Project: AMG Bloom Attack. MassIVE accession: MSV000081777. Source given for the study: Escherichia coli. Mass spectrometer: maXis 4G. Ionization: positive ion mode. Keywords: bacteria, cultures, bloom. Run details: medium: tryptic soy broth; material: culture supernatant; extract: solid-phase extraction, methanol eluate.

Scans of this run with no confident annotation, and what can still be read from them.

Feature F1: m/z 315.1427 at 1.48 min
84.043 (15), 84.083 (16), 86.096 (22, C5H12N+), 104.052 (15), 110.068 (12), 130.063 (100), 132.080 (71, C9H10N+), 136.075 (10, C8H10NO+), 149.050 (13), 153.064 (36), 156.074 (17), 159.091 (48, C10H11N2+), 160.028 (14), 160.073 (11), 160.093 (15), 194.110 (13), 199.181 (26), 203.142 (15, C14H19O+), 225.101 (22, C14H13N2O+), 227.176 (14), 244.162 (23), 259.149 (11), 270.123 (67, C15H16N3O2+), 271.124 (42), 272.092 (11), 298.121 (48), 306.184 (12), 313.219 (15)
Best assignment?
Ion formula probably C16H19N4O3+. This spectrum alone may not be enough to confirm it.
Ranked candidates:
  CC1OC(c2ccccc2O)=NC1C(=O)NCCc1c[nH]cn1 as [M+H]+, p=22%
  CC(O)C(NC(=O)c1ccccc1O)C(=O)NCCc1cnc[nH]1 as [M+H-H2O]+, p=16%
  not listed, p=62%

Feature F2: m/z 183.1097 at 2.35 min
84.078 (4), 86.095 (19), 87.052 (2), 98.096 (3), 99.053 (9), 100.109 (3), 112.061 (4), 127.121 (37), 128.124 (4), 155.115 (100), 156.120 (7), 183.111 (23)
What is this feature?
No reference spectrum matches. No confident formula. Mass differences fit CO to 155.115. Small ions: 86.095 C5H12N+. Commonly read as 86.095 (leucine or isoleucine immonium), though other structures fit.

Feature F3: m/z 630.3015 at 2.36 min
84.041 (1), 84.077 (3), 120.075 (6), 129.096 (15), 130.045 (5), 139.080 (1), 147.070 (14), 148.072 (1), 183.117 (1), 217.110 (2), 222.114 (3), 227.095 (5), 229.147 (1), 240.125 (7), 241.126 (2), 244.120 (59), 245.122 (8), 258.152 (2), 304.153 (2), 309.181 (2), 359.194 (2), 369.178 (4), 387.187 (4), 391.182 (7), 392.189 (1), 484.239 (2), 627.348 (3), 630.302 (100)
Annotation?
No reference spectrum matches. Ranked ion formulas (unconfirmed): C36H44N3O5S+ 0.14.

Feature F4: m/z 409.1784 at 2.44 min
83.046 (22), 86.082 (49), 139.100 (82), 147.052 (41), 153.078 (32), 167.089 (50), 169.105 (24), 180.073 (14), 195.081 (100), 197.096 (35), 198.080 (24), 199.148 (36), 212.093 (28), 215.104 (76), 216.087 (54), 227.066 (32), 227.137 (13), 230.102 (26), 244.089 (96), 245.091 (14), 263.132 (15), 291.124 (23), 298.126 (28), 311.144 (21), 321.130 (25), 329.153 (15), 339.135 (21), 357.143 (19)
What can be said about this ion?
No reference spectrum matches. Ranked ion formulas (unconfirmed): C20H29N2O5S+ 0.10.

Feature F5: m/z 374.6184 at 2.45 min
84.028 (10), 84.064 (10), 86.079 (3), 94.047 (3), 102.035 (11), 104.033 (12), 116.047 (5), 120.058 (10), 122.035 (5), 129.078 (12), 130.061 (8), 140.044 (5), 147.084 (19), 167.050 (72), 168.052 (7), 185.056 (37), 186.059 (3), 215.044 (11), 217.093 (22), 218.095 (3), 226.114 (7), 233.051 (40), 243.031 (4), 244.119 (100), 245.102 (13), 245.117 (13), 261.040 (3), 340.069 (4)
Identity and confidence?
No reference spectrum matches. No confident formula. Small ions: 140.044 C5H6N3O2+, 104.033 C3H6NO3+.

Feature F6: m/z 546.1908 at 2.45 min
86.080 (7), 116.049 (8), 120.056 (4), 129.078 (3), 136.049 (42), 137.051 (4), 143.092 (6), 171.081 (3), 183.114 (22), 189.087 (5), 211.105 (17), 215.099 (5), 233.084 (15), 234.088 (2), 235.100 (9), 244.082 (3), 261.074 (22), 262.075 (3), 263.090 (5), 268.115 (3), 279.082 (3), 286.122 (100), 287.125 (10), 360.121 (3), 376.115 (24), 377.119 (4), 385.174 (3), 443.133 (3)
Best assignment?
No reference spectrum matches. Ranked ion formulas (unconfirmed): C26H32N3O8S+ 0.09.

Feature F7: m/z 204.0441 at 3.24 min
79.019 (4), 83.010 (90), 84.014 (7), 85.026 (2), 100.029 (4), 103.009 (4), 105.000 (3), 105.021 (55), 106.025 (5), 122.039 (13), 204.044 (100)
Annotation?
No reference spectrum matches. Ranked ion formulas (unconfirmed): C6H10N3O3S+ 0.69. If right, neutral C6H9N3O3S, [M+H]+.

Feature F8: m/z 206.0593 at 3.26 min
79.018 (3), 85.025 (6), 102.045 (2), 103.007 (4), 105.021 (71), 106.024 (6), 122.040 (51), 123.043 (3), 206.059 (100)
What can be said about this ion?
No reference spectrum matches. Ranked ion formulas (unconfirmed): C6H12N3O3S+ 0.42.

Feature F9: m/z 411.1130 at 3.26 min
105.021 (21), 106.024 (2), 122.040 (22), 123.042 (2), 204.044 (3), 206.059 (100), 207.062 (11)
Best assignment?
Possibly a dimer of the ion at 206.059. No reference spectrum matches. Ranked ion formulas (unconfirmed): C20H19N4O4S+ 0.12.

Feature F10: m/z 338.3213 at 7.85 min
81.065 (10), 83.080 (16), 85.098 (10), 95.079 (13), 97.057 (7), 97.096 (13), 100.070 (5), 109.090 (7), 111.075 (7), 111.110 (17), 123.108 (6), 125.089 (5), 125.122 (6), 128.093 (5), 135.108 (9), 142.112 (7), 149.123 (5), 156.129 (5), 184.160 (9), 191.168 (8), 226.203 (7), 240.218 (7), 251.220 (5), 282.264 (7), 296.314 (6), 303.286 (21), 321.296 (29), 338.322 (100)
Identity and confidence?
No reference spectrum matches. No confident formula. Mass differences fit NH3 to 321.296.

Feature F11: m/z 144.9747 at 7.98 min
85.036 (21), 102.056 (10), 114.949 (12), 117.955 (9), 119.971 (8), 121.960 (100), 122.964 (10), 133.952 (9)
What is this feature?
Likely inorganic or metal-containing ion. A better scan would help confirm this.

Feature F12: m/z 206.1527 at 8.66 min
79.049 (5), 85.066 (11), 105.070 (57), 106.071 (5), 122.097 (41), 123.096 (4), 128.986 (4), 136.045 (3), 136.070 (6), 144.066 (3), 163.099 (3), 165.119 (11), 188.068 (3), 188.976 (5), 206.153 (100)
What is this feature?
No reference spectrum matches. Ranked ion formulas (unconfirmed): C13H20NO+ 0.32. Small ions: 122.097 C8H12N+, 85.066 C5H9O+.

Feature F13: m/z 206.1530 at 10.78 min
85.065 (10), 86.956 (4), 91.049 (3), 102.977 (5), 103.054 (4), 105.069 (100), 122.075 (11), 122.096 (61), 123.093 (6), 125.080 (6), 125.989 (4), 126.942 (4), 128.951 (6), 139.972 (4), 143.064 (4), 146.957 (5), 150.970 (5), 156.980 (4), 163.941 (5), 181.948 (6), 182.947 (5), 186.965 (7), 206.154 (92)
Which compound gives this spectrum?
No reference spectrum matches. Ranked ion formulas (unconfirmed): C13H20NO+ 0.21.

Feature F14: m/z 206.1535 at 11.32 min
83.047 (5, C5H7O+), 84.968 (6), 85.064 (11, C5H9O+), 105.069 (78, C8H9+), 106.069 (4), 122.094 (62), 123.096 (8), 128.949 (5), 135.968 (5), 147.084 (5), 149.007 (7), 153.959 (4), 162.006 (2), 164.990 (4), 168.932 (4), 172.076 (4), 176.971 (5), 185.972 (4), 206.152 (100, precursor)
Best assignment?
Ion formula probably C13H20NO+. A better scan would help confirm this.
